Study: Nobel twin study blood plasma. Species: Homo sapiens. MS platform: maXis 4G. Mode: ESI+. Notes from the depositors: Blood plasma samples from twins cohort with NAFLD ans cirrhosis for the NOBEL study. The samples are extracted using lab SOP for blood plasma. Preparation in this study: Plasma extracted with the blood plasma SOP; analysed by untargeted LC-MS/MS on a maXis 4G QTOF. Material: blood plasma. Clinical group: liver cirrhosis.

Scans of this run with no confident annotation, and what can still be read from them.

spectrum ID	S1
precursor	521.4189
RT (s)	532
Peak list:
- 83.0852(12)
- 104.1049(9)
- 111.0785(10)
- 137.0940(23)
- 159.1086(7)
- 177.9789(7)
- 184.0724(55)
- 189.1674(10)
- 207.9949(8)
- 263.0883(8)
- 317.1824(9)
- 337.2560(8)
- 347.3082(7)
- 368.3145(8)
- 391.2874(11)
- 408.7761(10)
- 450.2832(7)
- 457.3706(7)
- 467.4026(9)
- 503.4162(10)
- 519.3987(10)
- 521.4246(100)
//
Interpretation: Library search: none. No confident formula. Fragments with one fitting formula: 83.0852 C6H11+.

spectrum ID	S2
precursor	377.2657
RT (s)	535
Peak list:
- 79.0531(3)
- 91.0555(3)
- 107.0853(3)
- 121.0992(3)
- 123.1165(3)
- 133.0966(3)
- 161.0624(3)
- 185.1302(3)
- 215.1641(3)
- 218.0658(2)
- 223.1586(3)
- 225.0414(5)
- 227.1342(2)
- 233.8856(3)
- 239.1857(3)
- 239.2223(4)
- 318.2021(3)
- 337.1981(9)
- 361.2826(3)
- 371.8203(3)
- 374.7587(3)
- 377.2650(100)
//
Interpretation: Tentative composition C21H38NaO4+. Another ion of the same compound would help confirm this.

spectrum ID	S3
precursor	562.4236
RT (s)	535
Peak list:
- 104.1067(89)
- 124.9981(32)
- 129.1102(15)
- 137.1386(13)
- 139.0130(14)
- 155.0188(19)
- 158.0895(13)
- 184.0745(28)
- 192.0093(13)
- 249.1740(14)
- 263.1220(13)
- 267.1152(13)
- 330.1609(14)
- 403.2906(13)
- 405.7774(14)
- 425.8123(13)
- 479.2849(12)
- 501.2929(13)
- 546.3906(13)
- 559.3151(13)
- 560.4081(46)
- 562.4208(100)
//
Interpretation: Tentative composition C30H61NO6P+.

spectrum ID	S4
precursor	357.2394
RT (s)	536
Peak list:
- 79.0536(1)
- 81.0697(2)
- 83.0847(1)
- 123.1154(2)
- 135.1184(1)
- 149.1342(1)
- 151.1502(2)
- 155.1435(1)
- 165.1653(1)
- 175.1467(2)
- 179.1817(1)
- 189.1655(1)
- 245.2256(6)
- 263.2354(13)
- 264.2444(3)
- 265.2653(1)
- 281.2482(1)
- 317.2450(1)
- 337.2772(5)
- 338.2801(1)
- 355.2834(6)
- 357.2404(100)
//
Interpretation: [M+H]+ of C21H31F3O; a weak lead is Arachidonyl trifluoromethyl ketone, CCCCCC=CCC=CCC=CCC=CCCCC(=O)C(F)(F)F or something close to it. A better scan would help confirm this.
Assigned peaks: 79.0536 = C6H7+ | 81.0697 = C6H9+ | 83.0847 = C6H11+ | 123.1154 = C9H15+ | 175.1467 = C13H19+ | 263.2354 = C18H31O+ loss of C3HF3 | 357.2404 = precursor

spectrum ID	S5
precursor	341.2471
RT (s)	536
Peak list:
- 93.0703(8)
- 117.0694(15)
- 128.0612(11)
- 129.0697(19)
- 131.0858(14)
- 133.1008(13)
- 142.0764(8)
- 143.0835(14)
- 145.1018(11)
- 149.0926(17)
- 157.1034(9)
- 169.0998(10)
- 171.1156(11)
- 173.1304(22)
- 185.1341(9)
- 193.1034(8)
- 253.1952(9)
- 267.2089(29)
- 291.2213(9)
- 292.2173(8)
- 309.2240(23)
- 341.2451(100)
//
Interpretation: Composition C23H33O2+; not identified further.

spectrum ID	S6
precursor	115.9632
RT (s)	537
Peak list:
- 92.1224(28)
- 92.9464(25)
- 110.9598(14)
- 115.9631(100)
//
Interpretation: Likely inorganic or metal-containing ion. A better scan would help confirm this.

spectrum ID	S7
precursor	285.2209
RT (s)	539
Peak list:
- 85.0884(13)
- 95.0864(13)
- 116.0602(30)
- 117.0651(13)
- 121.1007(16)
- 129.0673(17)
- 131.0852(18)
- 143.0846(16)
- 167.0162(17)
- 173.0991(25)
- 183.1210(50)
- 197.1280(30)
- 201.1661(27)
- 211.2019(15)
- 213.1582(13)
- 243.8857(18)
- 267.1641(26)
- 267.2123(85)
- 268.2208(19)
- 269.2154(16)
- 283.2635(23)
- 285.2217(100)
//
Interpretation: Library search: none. No confident formula. Fragments with one fitting formula: 143.0846 C11H11+, 131.0852 C10H11+, 121.1007 C9H13+.

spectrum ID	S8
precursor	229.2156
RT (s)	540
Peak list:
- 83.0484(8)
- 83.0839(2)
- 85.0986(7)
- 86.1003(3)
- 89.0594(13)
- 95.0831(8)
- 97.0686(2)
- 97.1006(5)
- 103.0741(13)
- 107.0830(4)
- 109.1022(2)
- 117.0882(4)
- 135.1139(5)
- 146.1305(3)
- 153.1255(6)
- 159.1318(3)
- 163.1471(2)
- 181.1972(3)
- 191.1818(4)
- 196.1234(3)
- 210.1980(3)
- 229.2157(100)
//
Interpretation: Composition C14H29O2+; not identified further. A better scan would help confirm this.
